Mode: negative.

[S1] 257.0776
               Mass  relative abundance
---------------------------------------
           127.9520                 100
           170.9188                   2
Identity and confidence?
Ion formula probably C10H13N2O6-. This scan alone may not settle the call. Much of the strong signal is not assigned to this ion. tR 16.8 min. Collision energy 35.

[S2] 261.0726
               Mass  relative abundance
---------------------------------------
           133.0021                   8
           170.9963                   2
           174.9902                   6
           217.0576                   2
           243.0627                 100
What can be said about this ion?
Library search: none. Tentative formulas, best first: C9H13N2O7- (score 0.93, explains 56%). If right, neutral C9H14N2O7, [M-H]-. Precursor loses H2O to 243.0627. tR 16.8 min. Collision energy 35.

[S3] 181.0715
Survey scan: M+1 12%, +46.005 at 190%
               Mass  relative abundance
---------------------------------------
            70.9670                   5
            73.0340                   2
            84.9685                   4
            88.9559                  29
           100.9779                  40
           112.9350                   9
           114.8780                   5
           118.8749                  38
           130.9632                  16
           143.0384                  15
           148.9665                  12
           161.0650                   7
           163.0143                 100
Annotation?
The ion is C6H13O6-. This scan alone may not settle the call. Much of the strong signal is not assigned to this ion. tR 16.7 min. Collision energy 35.

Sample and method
Listed for the study as a whole: Petroselinum crispum, blank sample
Instrument: LTQ-FT (Thermo Fisher Scientific)
Sample metadata: cultivar: Paramount; organism: Petroselinum crispum; tissue: root; treatment: cultivation shelf grown
Dataset: LC-MS analysis of parsley
